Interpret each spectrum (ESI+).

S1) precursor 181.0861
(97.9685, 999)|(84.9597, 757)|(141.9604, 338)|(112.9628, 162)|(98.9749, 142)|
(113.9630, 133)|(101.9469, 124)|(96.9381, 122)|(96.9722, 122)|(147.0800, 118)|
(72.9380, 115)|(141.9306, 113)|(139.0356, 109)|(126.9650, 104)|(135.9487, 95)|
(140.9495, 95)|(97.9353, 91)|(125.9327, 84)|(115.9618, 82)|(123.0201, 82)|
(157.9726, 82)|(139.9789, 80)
Ion formula probably C10H13O3+. Some main peaks are unassigned, so the spectrum may be mixed. It comes off at 224 s.

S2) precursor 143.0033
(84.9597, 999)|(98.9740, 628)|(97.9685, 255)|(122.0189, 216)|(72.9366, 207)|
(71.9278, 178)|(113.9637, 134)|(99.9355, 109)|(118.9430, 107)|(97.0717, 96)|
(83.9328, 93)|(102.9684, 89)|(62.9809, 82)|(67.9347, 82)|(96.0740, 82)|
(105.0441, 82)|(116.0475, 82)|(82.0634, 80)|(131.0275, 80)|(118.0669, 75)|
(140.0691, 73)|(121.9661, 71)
Formula: undetermined. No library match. It comes off at 226 s.

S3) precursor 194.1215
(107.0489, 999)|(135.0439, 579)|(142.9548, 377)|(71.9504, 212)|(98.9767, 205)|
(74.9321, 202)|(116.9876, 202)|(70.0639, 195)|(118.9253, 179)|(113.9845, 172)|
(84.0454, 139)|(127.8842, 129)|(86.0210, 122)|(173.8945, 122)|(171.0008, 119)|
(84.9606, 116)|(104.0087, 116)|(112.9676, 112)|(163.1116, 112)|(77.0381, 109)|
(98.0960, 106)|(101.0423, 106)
Formula: undetermined. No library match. It comes off at 234 s.

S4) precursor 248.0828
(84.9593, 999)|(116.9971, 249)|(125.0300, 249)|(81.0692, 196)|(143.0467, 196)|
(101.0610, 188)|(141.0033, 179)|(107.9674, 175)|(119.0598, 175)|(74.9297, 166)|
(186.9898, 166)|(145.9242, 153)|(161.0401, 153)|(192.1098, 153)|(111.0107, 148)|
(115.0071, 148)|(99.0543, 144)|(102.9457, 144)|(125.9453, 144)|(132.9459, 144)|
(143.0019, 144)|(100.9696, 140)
Formula: undetermined. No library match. It comes off at 236 s.

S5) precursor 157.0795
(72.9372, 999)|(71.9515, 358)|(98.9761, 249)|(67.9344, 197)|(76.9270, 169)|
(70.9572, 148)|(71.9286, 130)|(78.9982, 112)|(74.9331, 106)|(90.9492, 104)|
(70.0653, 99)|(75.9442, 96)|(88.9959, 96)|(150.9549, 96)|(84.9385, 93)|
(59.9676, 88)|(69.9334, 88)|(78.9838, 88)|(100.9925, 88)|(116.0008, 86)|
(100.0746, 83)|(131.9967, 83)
Formula: undetermined. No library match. It comes off at 238 s.

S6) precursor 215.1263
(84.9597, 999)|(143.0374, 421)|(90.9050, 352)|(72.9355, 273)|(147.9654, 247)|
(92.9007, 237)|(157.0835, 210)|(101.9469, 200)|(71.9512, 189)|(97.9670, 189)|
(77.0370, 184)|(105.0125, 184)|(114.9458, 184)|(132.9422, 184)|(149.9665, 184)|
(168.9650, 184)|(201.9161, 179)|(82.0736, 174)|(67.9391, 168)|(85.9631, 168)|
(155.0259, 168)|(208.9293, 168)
Formula: undetermined. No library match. It comes off at 240 s.

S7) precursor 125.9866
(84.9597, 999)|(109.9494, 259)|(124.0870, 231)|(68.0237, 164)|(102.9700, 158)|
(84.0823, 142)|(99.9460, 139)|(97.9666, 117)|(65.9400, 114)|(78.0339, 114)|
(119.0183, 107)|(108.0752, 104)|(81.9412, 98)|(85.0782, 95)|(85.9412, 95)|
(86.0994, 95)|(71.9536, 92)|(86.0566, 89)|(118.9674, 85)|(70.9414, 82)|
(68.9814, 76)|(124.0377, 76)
Formula: undetermined. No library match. It comes off at 243 s.

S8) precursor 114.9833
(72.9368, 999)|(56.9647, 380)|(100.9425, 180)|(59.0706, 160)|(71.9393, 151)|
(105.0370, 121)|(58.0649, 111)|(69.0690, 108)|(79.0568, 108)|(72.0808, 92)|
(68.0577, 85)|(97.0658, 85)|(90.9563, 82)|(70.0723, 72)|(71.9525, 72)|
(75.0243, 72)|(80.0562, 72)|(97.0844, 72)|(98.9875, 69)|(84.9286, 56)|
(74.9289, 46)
Neutral losses: C3H6 to 72.9368. Formula: undetermined. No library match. It comes off at 245 s.

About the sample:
This injection: run type: blank
Dataset: 20200311 Pseudomonas psychrophila sp JB418 MS2
